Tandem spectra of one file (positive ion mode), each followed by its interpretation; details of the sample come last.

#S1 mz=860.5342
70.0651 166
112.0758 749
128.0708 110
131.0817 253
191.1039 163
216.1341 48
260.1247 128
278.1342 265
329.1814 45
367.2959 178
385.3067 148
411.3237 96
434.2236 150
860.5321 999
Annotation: Tentative composition C40H74N7O13+. Estimated probability 0.65. Observed at 11.5 min.
Candidates for C40H73N7O13 [M+H]+, with the chance of each: CCCCCCCCCCCCCCCC(=O)NC(CCCN(O)C(C)=O)C(=O)NC(CCCN(O)C(C)=O)C(=O)NC(CO)C(=O)NC(CCCN(O)C(C)=O)C(=O)O (in silico) (0.11) | CCCCCCCCCCCCCCCC(=O)N(O)CCCC(NC(C)=O)C(=O)NC(CCCN(O)C(C)=O)C(=O)NC(CO)C(=O)NC(CCCN(O)C(C)=O)C(=O)O (in silico) (0.04) | something else (0.85)
Peak formulas, by exact mass: 70.0651 = C4H8N+ | 112.0758 = C6H10NO+ | 128.0708 = C6H10NO2+ | 131.0817 = C5H11N2O2+ | 191.1039 = C8H11N6+ | 216.1341 = C9H18N3O3+ | 278.1342 = C10H20N3O6+ | 367.2959 = C21H39N2O3+ | 411.3237 = C24H39N6+ | 860.5321 = C40H74N7O13+ precursor

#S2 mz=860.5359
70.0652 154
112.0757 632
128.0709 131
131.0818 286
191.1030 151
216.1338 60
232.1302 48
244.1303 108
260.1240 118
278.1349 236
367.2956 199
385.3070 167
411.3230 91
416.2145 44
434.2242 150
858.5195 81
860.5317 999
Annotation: Tentative composition C40H74N7O13+. Estimated probability 0.65. Observed at 11.5 min.
Candidates for C40H73N7O13 [M+H]+, with the chance of each: CCCCCCCCCCCCCCCC(=O)NC(CCCN(O)C(C)=O)C(=O)NC(CCCN(O)C(C)=O)C(=O)NC(CO)C(=O)NC(CCCN(O)C(C)=O)C(=O)O (in silico) (0.11) | CCCCCCCCCCCCCCCC(=O)N(O)CCCC(NC(C)=O)C(=O)NC(CCCN(O)C(C)=O)C(=O)NC(CO)C(=O)NC(CCCN(O)C(C)=O)C(=O)O (in silico) (0.04) | something else (0.85)
Peak formulas, by exact mass: 70.0652 = C4H8N+ | 112.0757 = C6H10NO+ | 128.0709 = C6H10NO2+ | 131.0818 = C5H11N2O2+ | 216.1338 = C9H18N3O3+ | 232.1302 = C10H14N7+ | 244.1303 = C11H14N7+ | 260.1240 = C10H18N3O5+ | 367.2956 = C21H39N2O3+ | 416.2145 = C17H30N5O7+ | 860.5317 = C40H74N7O13+ precursor

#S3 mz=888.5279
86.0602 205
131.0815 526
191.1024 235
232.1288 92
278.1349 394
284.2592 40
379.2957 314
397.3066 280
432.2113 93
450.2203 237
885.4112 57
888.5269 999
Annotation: Tentative composition C41H74N7O14+. Estimated probability 0.55. Observed at 11.5 min.
Peak formulas, by exact mass: 86.0602 = C4H8NO+ | 131.0815 = C5H11N2O2+ | 191.1024 = C7H15N2O4+ | 232.1288 = C9H18N3O4+ | 284.2592 = C17H34NO2+ | 379.2957 = C22H39N2O3+ | 888.5269 = C41H74N7O14+ precursor

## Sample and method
Sample origin: Vibrio
Mass spectrometer: impact II
Study design: Bacteria isolated from Scleractinia corals were cultured on agar or in broth and extracted, either wet or lyophilized. Extracts were tested for activity against pathogenic Vibrio, relevant to Stony Coral Tissue Loss Disease. Media, solvent and LC-MS blanks are included.
Medium: agar
Strain: MmMc-T24
Extract: Wet
Project: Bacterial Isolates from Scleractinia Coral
